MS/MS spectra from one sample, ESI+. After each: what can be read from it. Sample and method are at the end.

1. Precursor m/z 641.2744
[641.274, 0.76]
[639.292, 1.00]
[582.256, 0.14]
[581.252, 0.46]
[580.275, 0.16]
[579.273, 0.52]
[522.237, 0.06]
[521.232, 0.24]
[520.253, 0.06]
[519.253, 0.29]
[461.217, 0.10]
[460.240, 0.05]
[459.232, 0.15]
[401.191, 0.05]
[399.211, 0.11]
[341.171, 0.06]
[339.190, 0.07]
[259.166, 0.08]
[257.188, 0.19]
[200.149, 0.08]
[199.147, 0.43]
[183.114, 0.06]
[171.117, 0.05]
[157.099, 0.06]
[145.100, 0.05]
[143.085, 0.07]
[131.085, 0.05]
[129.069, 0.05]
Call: Losses from the precursor: C2H4O2 to 581.252. Tentative composition C29H46NaO14+. Retention 6.5 min.

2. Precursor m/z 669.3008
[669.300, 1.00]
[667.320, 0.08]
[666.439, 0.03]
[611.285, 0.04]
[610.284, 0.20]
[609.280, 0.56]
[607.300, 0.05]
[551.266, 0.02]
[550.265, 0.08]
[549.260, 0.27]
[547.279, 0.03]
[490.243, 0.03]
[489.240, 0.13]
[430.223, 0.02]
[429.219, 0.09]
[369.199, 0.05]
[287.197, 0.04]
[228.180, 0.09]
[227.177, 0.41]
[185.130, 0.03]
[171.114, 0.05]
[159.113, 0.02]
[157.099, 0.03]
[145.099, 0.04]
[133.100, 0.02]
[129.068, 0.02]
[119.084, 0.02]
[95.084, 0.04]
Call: Losses from the precursor: C2H4O2 to 609.280, C6H12O6 to 489.240. Tentative composition C31H50NaO14+. Retention 7.0 min.

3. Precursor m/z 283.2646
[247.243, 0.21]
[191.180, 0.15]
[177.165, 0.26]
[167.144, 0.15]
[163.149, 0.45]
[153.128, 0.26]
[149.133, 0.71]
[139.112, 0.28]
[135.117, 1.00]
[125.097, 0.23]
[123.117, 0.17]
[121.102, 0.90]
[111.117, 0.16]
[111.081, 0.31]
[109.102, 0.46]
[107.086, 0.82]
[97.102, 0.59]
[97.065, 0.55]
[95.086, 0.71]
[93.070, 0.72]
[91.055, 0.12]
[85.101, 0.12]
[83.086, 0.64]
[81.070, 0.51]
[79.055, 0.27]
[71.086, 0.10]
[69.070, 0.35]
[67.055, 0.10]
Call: Losses from the precursor: 2 H2O to 247.243. C18H35O2+; most likely C18H34O2 as [M+H]+. No structure assigned. Likely class: Fatty Acyls. Retention 7.7 min.

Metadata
Organism: Homo sapiens
Acquired on: maXis
Preparation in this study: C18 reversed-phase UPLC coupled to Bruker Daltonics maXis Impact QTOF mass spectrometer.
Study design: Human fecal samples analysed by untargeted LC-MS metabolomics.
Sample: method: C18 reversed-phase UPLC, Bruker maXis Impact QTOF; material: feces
Study: ONR - Human- QTOF
